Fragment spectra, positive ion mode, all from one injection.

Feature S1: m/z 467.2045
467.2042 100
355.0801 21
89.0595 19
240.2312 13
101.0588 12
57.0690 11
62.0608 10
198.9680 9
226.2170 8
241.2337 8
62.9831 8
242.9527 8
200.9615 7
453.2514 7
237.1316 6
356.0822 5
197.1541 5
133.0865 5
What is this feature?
Low-mass fragments fit 89.0595 C4H9O2+. Commonly read as 89.0595 (polyethylene glycol unit), though other structures fit. No confident formula. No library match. Retention 510 s.

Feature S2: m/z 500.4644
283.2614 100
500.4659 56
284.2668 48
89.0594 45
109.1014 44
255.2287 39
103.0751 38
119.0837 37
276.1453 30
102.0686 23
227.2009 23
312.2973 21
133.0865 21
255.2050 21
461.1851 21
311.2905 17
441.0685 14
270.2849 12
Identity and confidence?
Low-mass fragments fit 109.1014 C8H13+, 103.0751 C5H11O2+, 89.0594 C4H9O2+. Commonly read as 89.0594 (polyethylene glycol unit), though other structures fit. No confident formula. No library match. Retention 400 s.

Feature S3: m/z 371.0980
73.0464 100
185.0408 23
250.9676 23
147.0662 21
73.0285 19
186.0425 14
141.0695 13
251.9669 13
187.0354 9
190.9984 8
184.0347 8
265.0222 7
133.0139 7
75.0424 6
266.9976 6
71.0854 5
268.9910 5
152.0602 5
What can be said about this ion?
Likely siloxane background ion. Retention 701 s.

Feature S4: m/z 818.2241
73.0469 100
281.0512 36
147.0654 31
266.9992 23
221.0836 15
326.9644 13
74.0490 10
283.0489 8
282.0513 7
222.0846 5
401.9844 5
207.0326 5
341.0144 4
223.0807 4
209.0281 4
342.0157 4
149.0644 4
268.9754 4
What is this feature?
Likely siloxane background ion. Retention 760 s.

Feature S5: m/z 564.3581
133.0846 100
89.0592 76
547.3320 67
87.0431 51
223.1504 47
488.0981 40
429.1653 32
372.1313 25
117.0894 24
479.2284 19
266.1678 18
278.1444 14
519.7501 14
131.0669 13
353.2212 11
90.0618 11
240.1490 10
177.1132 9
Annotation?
Ion formula C24H54NO13+; adduct and structure open. Retention 196 s.

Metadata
Source: Tunicata
Instrument: 6545 Q-TOF LC/MS
Preparation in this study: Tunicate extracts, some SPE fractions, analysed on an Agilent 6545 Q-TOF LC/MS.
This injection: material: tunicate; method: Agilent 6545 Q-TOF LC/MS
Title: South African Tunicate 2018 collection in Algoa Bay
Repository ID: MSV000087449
